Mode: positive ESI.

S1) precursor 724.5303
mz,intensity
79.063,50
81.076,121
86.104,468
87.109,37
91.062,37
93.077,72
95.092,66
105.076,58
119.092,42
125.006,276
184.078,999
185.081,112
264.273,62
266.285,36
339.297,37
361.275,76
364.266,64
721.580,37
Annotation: Ion C41H75NO7P+, likely [M+H]+ of C41H74NO7P; structure open. Likely class: Glycerophospholipids. Estimated probability 0.75. RT = 5.6 min.
Annotated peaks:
- m/z 184.078 C12H10NO+
- m/z 361.275 C23H37O3+

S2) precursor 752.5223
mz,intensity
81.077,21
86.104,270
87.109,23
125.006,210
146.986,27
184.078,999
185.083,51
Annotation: A weak lead: PC 34:5, C42H74NO8P, [M+H]+. A better scan would help confirm this. Estimated probability 0.69. RT = 5.2 min.
Annotated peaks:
- m/z 184.078 C12H10NO+

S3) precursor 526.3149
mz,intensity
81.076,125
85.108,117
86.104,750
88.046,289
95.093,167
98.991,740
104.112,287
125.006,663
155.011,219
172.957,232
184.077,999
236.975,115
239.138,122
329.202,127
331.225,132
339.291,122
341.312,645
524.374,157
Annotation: Best ion formula, uncertain: C24H49NO9P+. A better scan would help confirm this. Much of the strong signal is not assigned to this ion. RT = 3.7 min

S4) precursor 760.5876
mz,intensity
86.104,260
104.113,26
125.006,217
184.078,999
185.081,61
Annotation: Ion C42H83NO8P+, likely [M+H]+ of C42H82NO8P; structure open. A better scan would help confirm this. Estimated probability 0.88. RT = 4.2 min.
Annotated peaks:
- m/z 184.078 C12H10NO+

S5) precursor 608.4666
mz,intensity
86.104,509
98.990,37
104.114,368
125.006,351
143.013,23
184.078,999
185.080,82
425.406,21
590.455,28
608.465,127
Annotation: Likely the lipid PC O-24:0 (C32H66NO7P, [M+H]+). Much of the strong signal is not assigned to this ion. RT = 4.4 min

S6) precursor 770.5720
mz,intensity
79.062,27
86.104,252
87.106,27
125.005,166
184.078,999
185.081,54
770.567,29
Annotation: Ion C43H81NO8P+, likely [M+H]+ of C43H80NO8P; structure open. Likely class: Glycerophospholipids. A better scan would help confirm this. Estimated probability 0.91. RT = 5.5 min.
Annotated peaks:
- m/z 184.078 C12H10NO+
- m/z 770.567 precursor

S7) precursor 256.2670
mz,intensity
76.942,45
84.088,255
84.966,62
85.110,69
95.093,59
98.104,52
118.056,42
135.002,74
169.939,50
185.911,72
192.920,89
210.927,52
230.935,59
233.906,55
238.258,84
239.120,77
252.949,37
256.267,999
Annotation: Losses from the precursor: H2O to 238.258. No confident formula. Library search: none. RT = 4.3 min

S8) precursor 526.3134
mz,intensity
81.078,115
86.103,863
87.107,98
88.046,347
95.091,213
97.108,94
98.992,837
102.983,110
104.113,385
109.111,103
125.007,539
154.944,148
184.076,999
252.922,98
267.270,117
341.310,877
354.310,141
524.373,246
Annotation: The ion is C24H49NO9P+. A better scan would help confirm this. RT = 3.7 min

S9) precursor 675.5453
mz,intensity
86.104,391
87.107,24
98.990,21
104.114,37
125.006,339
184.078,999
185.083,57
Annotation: Likely the lipid SM 32:1;O2 (C37H75N2O6P, [M+H]+). Estimated probability 0.82. RT = 4.5 min.
Annotated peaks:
- m/z 184.078 C12H10NO+

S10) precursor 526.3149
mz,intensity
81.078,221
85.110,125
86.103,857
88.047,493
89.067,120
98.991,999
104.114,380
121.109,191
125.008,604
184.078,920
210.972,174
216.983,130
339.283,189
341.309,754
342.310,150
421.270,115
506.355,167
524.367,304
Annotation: The ion is C24H49NO9P+. A better scan would help confirm this. Much of the strong signal is not assigned to this ion. RT = 3.7 min

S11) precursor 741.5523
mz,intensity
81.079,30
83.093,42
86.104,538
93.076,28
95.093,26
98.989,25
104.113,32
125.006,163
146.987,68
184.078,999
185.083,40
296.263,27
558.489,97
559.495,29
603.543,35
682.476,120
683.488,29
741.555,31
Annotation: Best ion formula, uncertain: C39H79N2NaO7P+. Estimated probability 0.58. RT = 4.8 min.
Annotated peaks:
- m/z 184.078 C12H10NO+
- m/z 682.476 C36H70NNaO7P+
- m/z 741.555 precursor

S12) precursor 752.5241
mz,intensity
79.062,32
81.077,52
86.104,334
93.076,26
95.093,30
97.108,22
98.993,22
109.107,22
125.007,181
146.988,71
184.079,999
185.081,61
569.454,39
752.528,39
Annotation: Best ion formula, uncertain: C40H76NNaO8P+. Another ion of the same compound would help confirm this. RT = 5.2 min

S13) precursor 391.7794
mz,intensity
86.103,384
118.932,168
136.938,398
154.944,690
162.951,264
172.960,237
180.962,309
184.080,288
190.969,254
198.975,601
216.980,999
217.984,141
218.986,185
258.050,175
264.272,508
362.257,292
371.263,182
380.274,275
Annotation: No confident formula. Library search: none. RT = 5.0 min

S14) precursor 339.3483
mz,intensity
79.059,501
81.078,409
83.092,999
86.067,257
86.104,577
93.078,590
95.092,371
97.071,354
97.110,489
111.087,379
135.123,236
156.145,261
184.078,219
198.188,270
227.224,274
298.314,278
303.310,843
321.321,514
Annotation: No confident formula. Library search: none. RT = 4.7 min

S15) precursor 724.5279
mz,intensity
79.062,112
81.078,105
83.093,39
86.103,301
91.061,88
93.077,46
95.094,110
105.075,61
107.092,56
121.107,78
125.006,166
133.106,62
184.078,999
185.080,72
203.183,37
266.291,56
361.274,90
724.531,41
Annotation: Best ion formula, uncertain: C41H75NO7P+. RT = 5.6 min.
Annotated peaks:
- m/z 184.078 C12H10NO+
- m/z 361.274 C23H37O3+
- m/z 724.531 precursor

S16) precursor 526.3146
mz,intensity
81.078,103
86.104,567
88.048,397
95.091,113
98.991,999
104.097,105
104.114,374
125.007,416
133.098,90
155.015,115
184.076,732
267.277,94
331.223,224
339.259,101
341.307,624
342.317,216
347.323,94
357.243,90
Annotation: Best ion formula, uncertain: C24H49NO9P+. Much of the strong signal is not assigned to this ion. RT = 3.8 min

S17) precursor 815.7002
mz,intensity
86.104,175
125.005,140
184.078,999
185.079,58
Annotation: A weak lead: SM 42:1;O2, C47H95N2O6P, [M+H]+. A better scan would help confirm this. Estimated probability 0.60. RT = 3.8 min.
Annotated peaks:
- m/z 184.078 C12H10NO+

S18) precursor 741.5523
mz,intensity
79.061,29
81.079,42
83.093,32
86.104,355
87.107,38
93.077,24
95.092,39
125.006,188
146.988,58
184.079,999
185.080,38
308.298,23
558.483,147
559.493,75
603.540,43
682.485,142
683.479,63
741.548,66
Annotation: Best ion formula, uncertain: C39H79N2NaO7P+. Estimated probability 0.58. RT = 4.8 min.
Annotated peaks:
- m/z 682.485 C36H70NNaO7P+
- m/z 683.479 C35H69N2NaO7P+
- m/z 741.548 precursor

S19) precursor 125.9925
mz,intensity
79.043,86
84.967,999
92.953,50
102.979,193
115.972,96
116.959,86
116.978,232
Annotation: Reads as inorganic or metal-containing ion. Estimated probability 0.80. RT = 4.0 min

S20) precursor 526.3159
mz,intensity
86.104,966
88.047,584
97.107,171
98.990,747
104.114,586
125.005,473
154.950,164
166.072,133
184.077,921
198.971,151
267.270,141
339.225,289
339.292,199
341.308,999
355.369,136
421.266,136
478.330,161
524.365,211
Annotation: The ion is C24H49NO9P+. A better scan would help confirm this. Much of the strong signal is not assigned to this ion. RT = 3.7 min

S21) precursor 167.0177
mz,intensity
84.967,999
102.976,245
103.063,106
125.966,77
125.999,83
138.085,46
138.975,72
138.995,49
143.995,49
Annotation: Reads as inorganic or metal-containing ion. Estimated probability 0.80. RT = 4.2 min

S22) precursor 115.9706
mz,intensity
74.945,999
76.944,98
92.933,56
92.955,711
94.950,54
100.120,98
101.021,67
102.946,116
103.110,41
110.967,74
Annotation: Reads as inorganic or metal-containing ion. Estimated probability 0.80. RT = 3.9 min

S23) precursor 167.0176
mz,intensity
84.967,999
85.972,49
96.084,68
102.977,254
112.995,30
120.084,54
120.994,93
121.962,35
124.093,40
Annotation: Reads as inorganic or metal-containing ion. A better scan would help confirm this. Estimated probability 0.78. RT = 4.2 min

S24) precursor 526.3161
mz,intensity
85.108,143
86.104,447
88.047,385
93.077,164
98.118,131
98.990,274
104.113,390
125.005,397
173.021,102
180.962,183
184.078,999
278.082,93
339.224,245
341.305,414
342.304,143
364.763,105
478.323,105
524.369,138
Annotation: Best ion formula, uncertain: C24H49NO9P+. A better scan would help confirm this. Much of the strong signal is not assigned to this ion. RT = 3.8 min

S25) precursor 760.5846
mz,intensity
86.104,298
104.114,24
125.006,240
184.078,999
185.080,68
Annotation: Ion C42H83NO8P+, likely [M+H]+ of C42H82NO8P; structure open. Likely class: Glycerophospholipids. A better scan would help confirm this. Estimated probability 0.88. RT = 4.2 min.
Annotated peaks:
- m/z 184.078 C12H10NO+

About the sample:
Source: Mus musculus
MS platform: impact
Extract: organic (dichloromethane:methanol 3:1)
Material: ear tissue, lesion site or matched center
Treatment: uninfected control
Time: 8 weeks post-infection
Study: Leishmania major ear infection Apr 2017
Keywords: cutaneous leishmaniasis, ear
